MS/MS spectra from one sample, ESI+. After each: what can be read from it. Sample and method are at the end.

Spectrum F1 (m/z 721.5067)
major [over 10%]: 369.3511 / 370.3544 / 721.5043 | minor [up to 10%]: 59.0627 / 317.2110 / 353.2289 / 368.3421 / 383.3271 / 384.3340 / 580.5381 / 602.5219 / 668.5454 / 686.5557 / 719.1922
Tentative composition C44H70N2O4P+. This ion alone may not settle the call. Observed at 7.7 min.

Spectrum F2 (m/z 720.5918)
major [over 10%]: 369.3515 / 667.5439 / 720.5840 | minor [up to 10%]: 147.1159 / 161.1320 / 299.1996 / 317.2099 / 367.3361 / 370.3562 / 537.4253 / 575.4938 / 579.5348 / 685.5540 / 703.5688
Ranked ion formulas (unconfirmed): C47H78NO4+ (score 0.65, explains 89%); C40H83NO7P+ (score 0.33, explains 96%). Observed at 7.7 min.

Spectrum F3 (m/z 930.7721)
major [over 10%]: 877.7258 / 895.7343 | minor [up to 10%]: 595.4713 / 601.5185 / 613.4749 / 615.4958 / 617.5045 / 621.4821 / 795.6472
Precursor loses H2O + NH3 to 895.7343. Assigned ions: 895.7343 C57H99O7+, 877.7258 C57H97O6+. Tentative composition C57H104NO8+. Observed at 7.9 min.

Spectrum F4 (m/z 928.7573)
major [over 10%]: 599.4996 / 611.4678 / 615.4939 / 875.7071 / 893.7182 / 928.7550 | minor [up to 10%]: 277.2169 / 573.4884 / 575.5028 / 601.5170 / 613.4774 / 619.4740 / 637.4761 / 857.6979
Precursor loses H2O + NH3 to 893.7182. Fragments: 893.7182 C57H97O7+, 875.7071 C57H95O6+, 611.4678 C39H63O5+, 599.4996 C39H67O4+. Tentative composition C57H102NO8+. Observed at 8.0 min.

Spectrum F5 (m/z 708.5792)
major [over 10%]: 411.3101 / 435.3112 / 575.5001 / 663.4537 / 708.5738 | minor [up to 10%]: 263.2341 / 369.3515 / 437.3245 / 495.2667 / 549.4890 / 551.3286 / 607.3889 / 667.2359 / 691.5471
Fragments: 575.5001 C37H67O4+, 435.3112 C26H43O5+. Likely formula C42H74O7 ([M+NH4]+, ion C42H78NO7+). Likely class: Glycerolipids. Confidence 0.96. Observed at 7.6 min.

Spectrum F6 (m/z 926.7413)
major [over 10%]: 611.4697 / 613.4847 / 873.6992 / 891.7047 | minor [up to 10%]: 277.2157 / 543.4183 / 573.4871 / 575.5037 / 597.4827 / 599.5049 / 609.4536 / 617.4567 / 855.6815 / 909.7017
Precursor loses H2O + NH3 to 891.7047. Tentative composition C57H100NO8+. Observed at 7.7 min.

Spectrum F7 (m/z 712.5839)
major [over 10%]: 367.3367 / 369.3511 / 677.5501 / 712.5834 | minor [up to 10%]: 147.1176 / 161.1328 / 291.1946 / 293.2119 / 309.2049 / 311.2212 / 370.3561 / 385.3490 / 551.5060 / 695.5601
Precursor loses H2O + NH3 to 677.5501. Fragments: 677.5501 C45H73O4+, 369.3511 C27H45+, 367.3367 C27H43+. Likely formula C45H74O5 ([M+NH4]+, ion C45H78NO5+). Confidence 0.82. Observed at 7.9 min.
Possible structures for C45H74O5 [M+NH4]+ (probability): CCCCCC(O)C=CC1C(O)CC(O)C1CC=CCC(=O)OC1CCC2(C)C(=CCC3C2CCC2(C)C(C(C)CCCC(C)C)CCC32)C1, p=0.26 | something else, p=0.74

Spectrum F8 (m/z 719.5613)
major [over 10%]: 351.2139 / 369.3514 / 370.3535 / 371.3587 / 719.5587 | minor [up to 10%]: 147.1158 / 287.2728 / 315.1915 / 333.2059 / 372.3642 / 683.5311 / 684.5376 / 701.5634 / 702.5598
Tentative composition C47H75O5+. This ion alone may not settle the call. Confidence 0.78. Observed at 7.7 min.

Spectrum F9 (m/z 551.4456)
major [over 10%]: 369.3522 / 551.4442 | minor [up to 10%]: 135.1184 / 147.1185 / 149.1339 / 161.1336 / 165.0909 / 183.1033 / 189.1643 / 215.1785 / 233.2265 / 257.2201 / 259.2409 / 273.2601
Likely the lipid CE 10:3;O (C37H58O3, [M+H]+). Confidence 0.72. Observed at 7.5 min.

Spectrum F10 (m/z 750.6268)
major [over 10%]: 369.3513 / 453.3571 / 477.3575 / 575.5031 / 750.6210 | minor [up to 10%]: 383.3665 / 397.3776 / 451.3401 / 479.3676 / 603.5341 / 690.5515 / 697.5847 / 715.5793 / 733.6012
Precursor loses NH3 to 733.6012. Peaks explained: 575.5031 C37H67O4+, 477.3575 C29H49O5+, 369.3513 C27H45+. Tentative composition C45H84NO7+. Confidence 0.77. Observed at 8.0 min.

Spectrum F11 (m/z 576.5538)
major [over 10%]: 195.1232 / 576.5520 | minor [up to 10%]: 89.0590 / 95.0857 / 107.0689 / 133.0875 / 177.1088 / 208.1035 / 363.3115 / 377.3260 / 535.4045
Peaks explained: 377.3260 C21H45O5+, 363.3115 C20H43O5+, 195.1232 C8H19O5+. Likely formula C34H70O5 ([M+NH4]+, ion C34H74NO5+). Confidence 0.83. Observed at 7.5 min.
Possible structures for C34H70O5 [M+NH4]+ (probability): CCCCCCCCCCCCCCCCCCCCCCCCCCOCCOCCOCCOCCO (in silico), p=0.17 | CCCCCCCCCCCCCOCCOCCOCCOCCOCCCCCCCCCCCCC, p=0.07 | something else, p=0.76

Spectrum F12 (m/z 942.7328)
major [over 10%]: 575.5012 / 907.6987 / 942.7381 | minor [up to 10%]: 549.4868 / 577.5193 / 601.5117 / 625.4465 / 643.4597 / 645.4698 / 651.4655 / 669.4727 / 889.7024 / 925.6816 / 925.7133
Precursor loses NH3 to 925.7133, H2O + NH3 to 907.6987. Observed at 8.0 min.

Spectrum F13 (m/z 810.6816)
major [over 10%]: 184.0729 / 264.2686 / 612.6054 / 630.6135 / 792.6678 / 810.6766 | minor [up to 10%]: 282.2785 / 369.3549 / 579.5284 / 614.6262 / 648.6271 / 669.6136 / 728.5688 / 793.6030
Fragments: 792.6678 C48H90NO7+, 648.6271 C42H82NO3+, 264.2686 C18H34N+. Tentatively the lipid HexCer 42:2;O2 (C48H91NO8, [M+H]+). Confidence 0.55. Observed at 8.0 min.

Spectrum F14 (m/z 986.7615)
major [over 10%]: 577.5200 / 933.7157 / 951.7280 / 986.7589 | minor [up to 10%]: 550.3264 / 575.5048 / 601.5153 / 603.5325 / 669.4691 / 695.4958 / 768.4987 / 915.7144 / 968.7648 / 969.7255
Precursor loses H2O + NH3 to 951.7280. Tentative composition C59H105NO8P+. A better scan would help confirm this. Confidence 0.64. Observed at 7.9 min.

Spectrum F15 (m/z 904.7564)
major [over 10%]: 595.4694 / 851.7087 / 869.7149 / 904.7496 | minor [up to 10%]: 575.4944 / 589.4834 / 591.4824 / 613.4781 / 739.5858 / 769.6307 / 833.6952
Tentative composition C55H102NO8+. Observed at 7.8 min.

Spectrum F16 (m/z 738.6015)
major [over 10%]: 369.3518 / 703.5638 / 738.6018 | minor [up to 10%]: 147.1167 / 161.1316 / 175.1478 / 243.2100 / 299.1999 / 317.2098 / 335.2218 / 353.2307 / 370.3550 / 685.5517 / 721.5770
Precursor loses H2O + NH3 to 703.5638. Peaks explained: 703.5638 C47H75O4+, 369.3518 C27H45+, 335.2218 C20H31O4+. Tentatively CCCCCC(O)C=CC1C(O)CC(=O)C1CC=CCCCC(=O)OC1CCC2(C)C(=CCC3C2CCC2(C)C(C(C)CCCC(C)C)CCC32)C1 or a related isomer (C47H76O5, [M+NH4]+). Confidence 0.51. Observed at 7.9 min.
Possible structures for C47H76O5 [M+NH4]+ (probability): CCCCCC(O)C=CC1C(O)CC(=O)C1CC=CCCCC(=O)OC1CCC2(C)C(=CCC3C2CCC2(C)C(C(C)CCCC(C)C)CCC32)C1, p=0.30 | something else, p=0.70

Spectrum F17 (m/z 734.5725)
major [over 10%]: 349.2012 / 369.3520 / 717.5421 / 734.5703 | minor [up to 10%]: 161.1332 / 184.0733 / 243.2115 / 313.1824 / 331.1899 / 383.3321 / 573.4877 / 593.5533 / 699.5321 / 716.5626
Ranked ion formulas (unconfirmed): C47H76NO5+ (score 0.58, explains 92%); C40H81NO8P+ (score 0.42, explains 94%). If C47H76NO5+: assigned ions: 717.5421 C47H73O5+, 369.3520 C27H45+, 349.2012 C20H29O5+, 331.1899 C20H27O4+. Observed at 7.5 min.

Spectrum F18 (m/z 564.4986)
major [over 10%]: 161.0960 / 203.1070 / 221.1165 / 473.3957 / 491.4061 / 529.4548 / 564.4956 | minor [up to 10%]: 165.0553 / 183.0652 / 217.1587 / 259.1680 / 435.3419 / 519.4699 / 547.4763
Fragments: 221.1165 C13H17O3+, 203.1070 C13H15O2+, 165.0553 C9H9O3+, 161.0960 C11H13O+. Likely formula C35H62O4 ([M+NH4]+, ion C35H66NO4+). Observed at 7.4 min.

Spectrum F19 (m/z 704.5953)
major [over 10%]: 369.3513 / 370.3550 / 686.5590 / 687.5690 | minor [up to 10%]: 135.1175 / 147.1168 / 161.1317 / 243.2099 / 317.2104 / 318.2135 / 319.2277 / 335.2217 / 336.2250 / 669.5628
Precursor loses NH3 to 687.5690. Tentative composition C42H83KNO4+. This ion alone may not settle the call. Confidence 0.59. Observed at 8.0 min.

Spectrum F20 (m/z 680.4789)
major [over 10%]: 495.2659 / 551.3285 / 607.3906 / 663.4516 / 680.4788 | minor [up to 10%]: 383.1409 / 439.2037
Precursor loses NH3 to 663.4516. Fragment formulas: 663.4516 C42H64O4P+, 607.3906 C38H56O4P+, 551.3285 C34H48O4P+. Likely Tris(2,4-di-tert-butylphenyl)phosphate, CC(C)(C)c1ccc(OP(=O)(Oc2ccc(C(C)(C)C)cc2C(C)(C)C)Oc2ccc(C(C)(C)C)cc2C(C)(C)C)c(C(C)(C)C)c1 or a close isomer (C42H63O4P, [M+NH4]+). Confidence 0.78. Observed at 7.6 min.
Possible structures for C42H63O4P [M+NH4]+ (probability): Tris(2,4-di-tert-butylphenyl)phosphate, CC(C)(C)c1ccc(OP(=O)(Oc2ccc(C(C)(C)C)cc2C(C)(C)C)Oc2ccc(C(C)(C)C)cc2C(C)(C)C)c(C(C)(C)C)c1, p=0.36 | tris(3,5-ditert-butylphenyl) phosphate, CC(C)(C)c1cc(OP(=O)(Oc2cc(C(C)(C)C)cc(C(C)(C)C)c2)Oc2cc(C(C)(C)C)cc(C(C)(C)C)c2)cc(C(C)(C)C)c1, p=0.04 | something else, p=0.60

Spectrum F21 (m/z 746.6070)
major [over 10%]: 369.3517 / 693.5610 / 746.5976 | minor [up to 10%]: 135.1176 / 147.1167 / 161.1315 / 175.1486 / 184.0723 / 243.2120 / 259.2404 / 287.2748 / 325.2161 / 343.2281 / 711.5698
Ranked ion formulas (unconfirmed): C42H85NO7P+ (score 0.47, explains 100%); C49H80NO4+ (score 0.10, explains 100%). Observed at 8.0 min.

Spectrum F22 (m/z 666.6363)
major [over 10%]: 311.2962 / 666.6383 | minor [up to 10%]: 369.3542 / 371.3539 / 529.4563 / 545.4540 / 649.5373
Assigned ions: 371.3539 C23H47O3+, 311.2962 C20H39O2+. Tentative composition C42H84NO4+. Confidence 0.71. Observed at 7.9 min.

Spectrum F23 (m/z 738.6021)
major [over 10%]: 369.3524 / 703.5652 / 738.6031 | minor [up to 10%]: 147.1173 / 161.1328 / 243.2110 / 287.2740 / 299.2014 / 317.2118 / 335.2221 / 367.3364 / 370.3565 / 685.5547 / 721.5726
Precursor loses H2O + NH3 to 703.5652. Peaks explained: 703.5652 C47H75O4+, 685.5547 C47H73O3+, 369.3524 C27H45+, 335.2221 C20H31O4+, 317.2118 C20H29O3+. Tentatively CCCCCC(O)C=CC1C(O)CC(=O)C1CC=CCCCC(=O)OC1CCC2(C)C(=CCC3C2CCC2(C)C(C(C)CCCC(C)C)CCC32)C1 or a related isomer (C47H76O5, [M+NH4]+). Confidence 0.51. Observed at 7.5 min.
Possible structures for C47H76O5 [M+NH4]+ (probability): CCCCCC(O)C=CC1C(O)CC(=O)C1CC=CCCCC(=O)OC1CCC2(C)C(=CCC3C2CCC2(C)C(C(C)CCCC(C)C)CCC32)C1, p=0.30 | something else, p=0.70

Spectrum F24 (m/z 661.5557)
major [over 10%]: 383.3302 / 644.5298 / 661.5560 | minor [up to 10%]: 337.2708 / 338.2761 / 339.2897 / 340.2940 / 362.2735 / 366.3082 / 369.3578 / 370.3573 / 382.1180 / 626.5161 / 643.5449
Precursor loses NH3 to 644.5298. Tentative composition C41H74NO5+. Observed at 7.6 min.

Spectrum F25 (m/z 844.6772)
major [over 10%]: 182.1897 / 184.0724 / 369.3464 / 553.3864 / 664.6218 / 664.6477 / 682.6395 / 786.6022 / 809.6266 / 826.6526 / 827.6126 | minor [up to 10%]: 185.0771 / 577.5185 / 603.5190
Fragment formulas: 786.6022 C44H85NO8P+, 664.6218 C42H82NO4+, 577.5185 C37H69O4+, 553.3864 C28H58O8P+, 184.0724 C5H15NO4P+, 182.1897 C12H24N+. Tentative composition C48H95NO8P+. Confidence 0.59. Observed at 7.6 min.

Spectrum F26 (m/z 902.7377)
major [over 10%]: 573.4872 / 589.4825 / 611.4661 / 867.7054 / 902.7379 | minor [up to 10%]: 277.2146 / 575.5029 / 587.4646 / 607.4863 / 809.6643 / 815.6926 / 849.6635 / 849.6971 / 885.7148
Precursor loses H2O + NH3 to 867.7054. Fragment formulas: 867.7054 C55H95O7+, 589.4825 C37H65O5+, 573.4872 C37H65O4+. Tentative composition C55H100NO8+. Observed at 7.9 min.

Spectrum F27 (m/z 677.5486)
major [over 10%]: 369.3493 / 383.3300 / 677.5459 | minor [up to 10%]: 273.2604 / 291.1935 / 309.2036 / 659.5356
Fragment formulas: 383.3300 C27H43O+, 369.3493 C27H45+. Tentative composition C45H73O4+. Likely class: Steroids and steroid derivatives. Confidence 0.66. Observed at 7.7 min.

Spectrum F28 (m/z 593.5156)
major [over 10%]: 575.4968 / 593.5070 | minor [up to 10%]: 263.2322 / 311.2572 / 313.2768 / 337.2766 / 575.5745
Tentative composition C37H69O5+. Observed at 7.7 min.

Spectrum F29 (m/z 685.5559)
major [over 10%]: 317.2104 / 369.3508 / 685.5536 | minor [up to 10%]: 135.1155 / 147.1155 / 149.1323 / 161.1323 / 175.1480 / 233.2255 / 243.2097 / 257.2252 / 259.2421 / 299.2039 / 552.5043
Fragments: 369.3508 C27H45+, 317.2104 C20H29O3+. Tentative composition C47H73O3+. Confidence 0.57. Observed at 7.9 min.
Possible structures (probability): CCCCCC(O)C=CC1C(=O)C=CC1CC=CCCCC(=O)OC1CCC2(C)C(=CCC3C2CCC2(C)C(C(C)CCCC(C)C)CCC32)C1 as [M+H-H2O]+, p=0.12 | CCCCCC=CC=C1C(=O)C=CC1CC=CCCCC(=O)OC1CCC2(C)C(=CCC3C2CCC2(C)C(C(C)CCCC(C)C)CCC32)C1 as [M+H]+ (in silico), p=0.05 | CCCCCC(O)C=CC1C(O)CC(=O)C1CC=CCCCC(=O)OC1CCC2(C)C(=CCC3C2CCC2(C)C(C(C)CCCC(C)C)CCC32)C1 as [M+H-2H2O]+, p=0.05 | something else, p=0.78

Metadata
Sample metadata: method: reversed phase LC-QTOF; run type: pooled QC
Data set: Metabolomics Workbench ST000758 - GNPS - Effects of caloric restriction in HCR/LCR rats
